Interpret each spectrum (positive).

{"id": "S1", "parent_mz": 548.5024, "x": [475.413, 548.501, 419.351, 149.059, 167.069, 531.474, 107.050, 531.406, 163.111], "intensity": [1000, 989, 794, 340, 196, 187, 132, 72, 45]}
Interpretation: [M+NH4]+ of C35H62O3; probably Irganox 1076, CCCCCCCCCCCCCCCCCCOC(=O)CCc1cc(C(C)(C)C)c(O)c(C(C)(C)C)c1 or a near isomer. Likely class: Fatty Acyls. Observed at 793 s.
Fragment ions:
m/z 107.050 C7H7O+
m/z 149.059 C9H9O2+
m/z 163.111 C11H15O+
m/z 167.069 C9H11O3+
m/z 419.351 C27H47O3+
m/z 475.413 C31H55O3+
m/z 531.474 C35H63O3+
m/z 548.501 C35H66NO3+ (precursor)
Structure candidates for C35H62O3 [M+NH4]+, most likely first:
Irganox 1076, CCCCCCCCCCCCCCCCCCOC(=O)CCc1cc(C(C)(C)C)c(O)c(C(C)(C)C)c1 0.39
octadecyl 3-(2,3-ditert-butyl-4-hydroxyphenyl)propanoate, CCCCCCCCCCCCCCCCCCOC(=O)CCc1ccc(O)c(C(C)(C)C)c1C(C)(C)C 0.03
none of these 0.58

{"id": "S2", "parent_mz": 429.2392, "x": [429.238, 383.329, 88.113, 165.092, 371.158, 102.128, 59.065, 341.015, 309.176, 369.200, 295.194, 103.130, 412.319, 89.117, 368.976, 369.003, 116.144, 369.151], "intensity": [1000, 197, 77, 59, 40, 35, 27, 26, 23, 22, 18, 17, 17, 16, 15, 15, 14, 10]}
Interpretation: Low-mass fragments fit 116.144 C7H18N+, 102.128 C6H16N+, 88.113 C5H14N+. No formula scored well. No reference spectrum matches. Observed at 796 s.

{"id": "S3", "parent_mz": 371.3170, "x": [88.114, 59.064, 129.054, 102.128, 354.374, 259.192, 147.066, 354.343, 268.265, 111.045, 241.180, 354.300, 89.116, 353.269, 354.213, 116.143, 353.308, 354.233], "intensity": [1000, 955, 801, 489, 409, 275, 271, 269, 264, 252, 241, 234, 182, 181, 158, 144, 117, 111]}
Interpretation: Mass differences fit H2O to 353.308. Low-mass fragments fit 116.143 C7H18N+, 102.128 C6H16N+. No formula scored well. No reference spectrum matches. Observed at 807 s.

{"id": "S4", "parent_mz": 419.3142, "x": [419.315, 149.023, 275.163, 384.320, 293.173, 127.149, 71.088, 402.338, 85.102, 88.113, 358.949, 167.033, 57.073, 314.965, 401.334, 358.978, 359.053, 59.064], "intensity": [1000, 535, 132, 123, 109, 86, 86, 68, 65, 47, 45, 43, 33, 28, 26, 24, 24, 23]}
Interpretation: Tentative formulas, best first: C26H43O4+ (score 0.62, explains 45%). The first would be C26H42O4 as [M+H]+. Under C26H43O4+: peaks explained: 293.173 C17H25O4+, 275.163 C17H23O3+, 167.033 C8H7O4+, 149.023 C8H5O3+, 127.149 C9H19+, 85.102 C6H13+. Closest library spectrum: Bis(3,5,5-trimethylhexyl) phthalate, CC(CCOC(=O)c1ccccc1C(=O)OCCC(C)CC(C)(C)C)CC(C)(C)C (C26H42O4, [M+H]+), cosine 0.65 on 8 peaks; too weak to name it. Observed at 839 s.

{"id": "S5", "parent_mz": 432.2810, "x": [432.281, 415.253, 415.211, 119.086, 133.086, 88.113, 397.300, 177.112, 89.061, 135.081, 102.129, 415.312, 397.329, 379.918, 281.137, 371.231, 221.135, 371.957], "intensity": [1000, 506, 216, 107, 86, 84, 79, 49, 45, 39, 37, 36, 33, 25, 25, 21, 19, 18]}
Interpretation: Tentative composition C18H42NO10+. This spectrum alone may not be enough to confirm it. Observed at 853 s.
Fragment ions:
m/z 89.061 C4H9O2+
m/z 119.086 C9H11+
m/z 133.086 C6H13O3+
m/z 135.081 C9H11O+
m/z 177.112 C8H17O4+
m/z 415.253 C18H39O10+
m/z 432.281 C18H42NO10+ (precursor)
Structure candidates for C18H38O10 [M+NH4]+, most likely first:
Nonaethylene glycol, OCCOCCOCCOCCOCCOCCOCCOCCOCCO 0.41
none of these 0.59

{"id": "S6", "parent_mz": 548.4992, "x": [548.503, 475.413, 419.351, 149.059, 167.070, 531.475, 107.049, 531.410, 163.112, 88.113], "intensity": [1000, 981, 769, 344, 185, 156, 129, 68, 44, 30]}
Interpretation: [M+NH4]+ of C35H62O3; probably Irganox 1076, CCCCCCCCCCCCCCCCCCOC(=O)CCc1cc(C(C)(C)C)c(O)c(C(C)(C)C)c1 or a near isomer. Likely class: Fatty Acyls. Observed at 877 s.
Fragment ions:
m/z 107.049 C7H7O+
m/z 149.059 C9H9O2+
m/z 163.112 C11H15O+
m/z 167.070 C9H11O3+
m/z 419.351 C27H47O3+
m/z 475.413 C31H55O3+
m/z 531.475 C35H63O3+
m/z 548.503 C35H66NO3+ (precursor)
Structure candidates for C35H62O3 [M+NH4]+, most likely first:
Irganox 1076, CCCCCCCCCCCCCCCCCCOC(=O)CCc1cc(C(C)(C)C)c(O)c(C(C)(C)C)c1 0.39
octadecyl 3-(2,3-ditert-butyl-4-hydroxyphenyl)propanoate, CCCCCCCCCCCCCCCCCCOC(=O)CCc1ccc(O)c(C(C)(C)C)c1C(C)(C)C 0.03
none of these 0.58

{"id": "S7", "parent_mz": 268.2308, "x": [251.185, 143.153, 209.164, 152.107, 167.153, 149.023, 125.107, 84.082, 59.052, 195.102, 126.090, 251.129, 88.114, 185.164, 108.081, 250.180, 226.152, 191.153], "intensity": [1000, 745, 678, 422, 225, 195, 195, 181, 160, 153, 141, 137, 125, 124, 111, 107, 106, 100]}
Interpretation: No formula scored well. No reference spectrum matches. Observed at 895 s.

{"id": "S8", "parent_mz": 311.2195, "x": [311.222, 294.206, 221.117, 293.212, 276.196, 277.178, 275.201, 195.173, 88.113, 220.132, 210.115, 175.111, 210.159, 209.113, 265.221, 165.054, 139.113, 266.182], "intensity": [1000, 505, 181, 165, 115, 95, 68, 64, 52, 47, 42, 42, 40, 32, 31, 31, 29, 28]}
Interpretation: Tentative composition C18H31O4+. Observed at 923 s.

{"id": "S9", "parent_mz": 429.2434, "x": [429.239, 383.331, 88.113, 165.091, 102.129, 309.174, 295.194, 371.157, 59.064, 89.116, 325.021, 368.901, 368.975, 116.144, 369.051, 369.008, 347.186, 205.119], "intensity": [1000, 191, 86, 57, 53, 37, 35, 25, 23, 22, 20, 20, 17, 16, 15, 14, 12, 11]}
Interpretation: Low-mass fragments fit 116.144 C7H18N+, 102.129 C6H16N+, 88.113 C5H14N+. No formula scored well. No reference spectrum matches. Observed at 943 s.

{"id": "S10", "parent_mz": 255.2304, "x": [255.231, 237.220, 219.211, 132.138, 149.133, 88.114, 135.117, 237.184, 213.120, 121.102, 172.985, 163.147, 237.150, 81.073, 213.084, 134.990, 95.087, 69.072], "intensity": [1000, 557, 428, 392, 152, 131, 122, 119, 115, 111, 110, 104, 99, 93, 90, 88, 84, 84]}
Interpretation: Ion formula C16H31O2+; adduct and structure open. Observed at 946 s.

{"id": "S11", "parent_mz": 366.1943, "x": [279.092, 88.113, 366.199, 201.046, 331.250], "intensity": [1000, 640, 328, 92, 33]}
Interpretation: Low-mass fragments fit 88.113 C5H14N+. Tentative formulas, best first: C25H24N3+ (score 0.43, explains 65%). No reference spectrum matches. Observed at 962 s.

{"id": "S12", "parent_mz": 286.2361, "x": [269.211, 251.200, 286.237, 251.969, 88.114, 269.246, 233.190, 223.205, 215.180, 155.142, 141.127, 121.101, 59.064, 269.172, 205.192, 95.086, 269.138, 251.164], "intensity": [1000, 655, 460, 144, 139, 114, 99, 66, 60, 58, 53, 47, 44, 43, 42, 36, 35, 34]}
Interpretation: Tentative composition C16H32NO3+. Observed at 973 s.
Fragment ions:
m/z 121.101 C9H13+
m/z 141.127 C9H17O+
m/z 155.142 C10H19O+
m/z 215.180 C16H23+
m/z 223.205 C15H27O+
m/z 233.190 C16H25O+
m/z 251.200 C16H27O2+
m/z 269.211 C16H29O3+
m/z 286.237 C16H32NO3+ (precursor)

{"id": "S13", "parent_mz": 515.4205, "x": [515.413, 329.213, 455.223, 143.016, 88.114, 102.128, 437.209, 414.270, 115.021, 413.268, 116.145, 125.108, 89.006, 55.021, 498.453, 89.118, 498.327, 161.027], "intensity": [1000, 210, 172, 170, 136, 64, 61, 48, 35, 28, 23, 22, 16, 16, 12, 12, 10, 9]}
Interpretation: Low-mass fragments fit 125.108 C7H13N2+, 116.145 C7H18N+, 102.128 C6H16N+. No formula scored well. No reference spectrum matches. Observed at 995 s.

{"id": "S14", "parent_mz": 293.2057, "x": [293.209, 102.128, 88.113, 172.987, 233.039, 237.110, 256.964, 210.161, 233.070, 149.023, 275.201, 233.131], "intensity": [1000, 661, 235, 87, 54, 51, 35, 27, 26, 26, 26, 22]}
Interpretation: Low-mass fragments fit 102.128 C6H16N+, 88.113 C5H14N+. Tentative formulas, best first: C13H29N2O5+ (score 0.16, explains 45%). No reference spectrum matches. Observed at 999 s.

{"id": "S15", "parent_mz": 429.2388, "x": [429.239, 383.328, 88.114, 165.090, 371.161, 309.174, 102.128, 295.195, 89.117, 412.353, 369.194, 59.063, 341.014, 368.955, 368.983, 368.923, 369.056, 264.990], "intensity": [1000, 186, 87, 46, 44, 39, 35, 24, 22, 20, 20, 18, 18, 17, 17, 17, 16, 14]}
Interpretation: Low-mass fragments fit 102.128 C6H16N+. No formula scored well. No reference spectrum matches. Observed at 1009 s.

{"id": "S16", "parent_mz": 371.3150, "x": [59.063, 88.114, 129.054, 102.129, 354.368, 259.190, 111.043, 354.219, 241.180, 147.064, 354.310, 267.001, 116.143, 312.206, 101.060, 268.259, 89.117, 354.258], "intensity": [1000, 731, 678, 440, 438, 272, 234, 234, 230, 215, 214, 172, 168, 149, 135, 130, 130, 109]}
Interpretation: Tentative composition C22H43O4+. Observed at 1036 s.

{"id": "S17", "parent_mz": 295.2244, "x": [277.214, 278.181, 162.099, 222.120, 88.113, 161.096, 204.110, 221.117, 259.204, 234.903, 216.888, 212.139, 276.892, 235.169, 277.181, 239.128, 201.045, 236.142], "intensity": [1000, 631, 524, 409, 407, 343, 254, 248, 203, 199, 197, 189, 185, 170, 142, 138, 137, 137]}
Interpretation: Mass differences fit H2O to 277.214, 2 H2O to 259.204. Low-mass fragments fit 88.113 C5H14N+. No formula scored well. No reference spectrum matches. Observed at 1066 s.

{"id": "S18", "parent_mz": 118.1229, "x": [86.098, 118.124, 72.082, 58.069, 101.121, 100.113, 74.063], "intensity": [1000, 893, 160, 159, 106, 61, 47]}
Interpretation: Mass differences fit CH4O to 86.098, C2H6O to 72.082. Low-mass fragments fit 100.113 C6H14N+. No formula scored well. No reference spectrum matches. Observed at 1067 s.

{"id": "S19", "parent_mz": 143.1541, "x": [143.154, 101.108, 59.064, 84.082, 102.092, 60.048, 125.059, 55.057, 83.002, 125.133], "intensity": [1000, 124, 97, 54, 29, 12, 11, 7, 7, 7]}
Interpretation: C8H19N2+; most likely C8H18N2 as [M+H]+. No structure assigned. Likely class: Organonitrogen compounds. Observed at 1068 s.
Fragment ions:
m/z 84.082 C5H10N+
m/z 101.108 C5H13N2+
m/z 143.154 C8H19N2+ (precursor)
Structure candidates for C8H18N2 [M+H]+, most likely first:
N,N'-di(propan-2-yl)ethene-1,2-diamine, CC(C)NC=CNC(C)C 0.06
N,N'-di(propan-2-yl)ethanimidamide, CC(=NC(C)C)NC(C)C 0.06
none of these 0.88

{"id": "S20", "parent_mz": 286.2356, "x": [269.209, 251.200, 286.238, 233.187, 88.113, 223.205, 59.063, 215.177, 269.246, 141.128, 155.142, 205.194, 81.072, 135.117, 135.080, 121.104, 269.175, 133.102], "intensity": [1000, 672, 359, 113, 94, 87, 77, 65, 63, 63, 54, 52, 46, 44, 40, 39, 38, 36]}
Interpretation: Tentative composition C16H32NO3+. Observed at 1069 s.
Fragment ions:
m/z 88.113 C5H14N+
m/z 135.080 C9H11O+
m/z 135.117 C10H15+
m/z 141.128 C9H17O+
m/z 155.142 C10H19O+
m/z 205.194 C15H25+
m/z 223.205 C15H27O+
m/z 251.200 C16H27O2+
m/z 269.209 C16H29O3+
m/z 286.238 C16H32NO3+ (precursor)

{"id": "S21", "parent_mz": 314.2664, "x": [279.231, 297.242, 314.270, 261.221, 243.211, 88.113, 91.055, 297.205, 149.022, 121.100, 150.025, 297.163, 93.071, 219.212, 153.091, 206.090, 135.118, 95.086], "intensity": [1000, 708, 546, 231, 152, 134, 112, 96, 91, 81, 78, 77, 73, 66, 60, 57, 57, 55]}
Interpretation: C18H36NO3+; most likely C18H32O3 as [M+NH4]+. No structure assigned. Observed at 1072 s.
Fragment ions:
m/z 91.055 C7H7+
m/z 95.086 C7H11+
m/z 121.100 C9H13+
m/z 135.118 C10H15+
m/z 153.091 C9H13O2+
m/z 219.212 C16H27+
m/z 243.211 C18H27+
m/z 261.221 C18H29O+
m/z 279.231 C18H31O2+
m/z 297.242 C18H33O3+
m/z 314.270 C18H36NO3+ (precursor)

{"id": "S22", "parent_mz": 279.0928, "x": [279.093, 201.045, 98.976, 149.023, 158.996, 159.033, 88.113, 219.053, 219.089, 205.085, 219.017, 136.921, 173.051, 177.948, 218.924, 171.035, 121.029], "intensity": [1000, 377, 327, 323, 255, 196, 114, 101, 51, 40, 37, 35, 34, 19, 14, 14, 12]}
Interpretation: Triphenylphosphine oxide, O=P(c1ccccc1)(c1ccccc1)c1ccccc1 or a close isomer (C18H15OP, [M+H]+). Observed at 1074 s.

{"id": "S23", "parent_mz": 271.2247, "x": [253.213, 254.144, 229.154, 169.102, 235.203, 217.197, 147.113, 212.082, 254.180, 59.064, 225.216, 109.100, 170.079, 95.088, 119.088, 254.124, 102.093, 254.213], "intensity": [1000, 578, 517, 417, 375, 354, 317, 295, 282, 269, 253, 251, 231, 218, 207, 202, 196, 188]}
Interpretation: Mass differences fit H2O to 253.213, 2 H2O to 235.203. No formula scored well. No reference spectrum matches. Observed at 1076 s.

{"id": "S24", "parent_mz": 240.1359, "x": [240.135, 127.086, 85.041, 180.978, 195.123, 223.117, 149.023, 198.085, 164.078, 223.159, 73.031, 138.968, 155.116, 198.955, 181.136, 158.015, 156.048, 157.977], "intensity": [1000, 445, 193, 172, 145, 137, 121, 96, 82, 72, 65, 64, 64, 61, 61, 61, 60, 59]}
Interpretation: Low-mass fragments fit 85.041 C3H5N2O+. No formula scored well. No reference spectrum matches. Observed at 1078 s.

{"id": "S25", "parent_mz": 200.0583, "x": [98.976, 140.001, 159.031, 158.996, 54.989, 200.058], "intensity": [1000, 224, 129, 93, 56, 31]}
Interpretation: Likely calcium adduct ion: CaC7H14NO3+. Observed at 1081 s.

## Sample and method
Species: Homo sapiens
Study design: Glioblastoma stem-like cells (GSC 8-11) were transduced with lentiviral shRNA against ACADM (two hairpins) or a scrambled control to see how lipid levels change when ACADM is knocked down. Each sample was split into four replicates for lipidomics.
Material: cultured cells
Genotype: scrambled shRNA control
Strain: GSC 8-11
Study: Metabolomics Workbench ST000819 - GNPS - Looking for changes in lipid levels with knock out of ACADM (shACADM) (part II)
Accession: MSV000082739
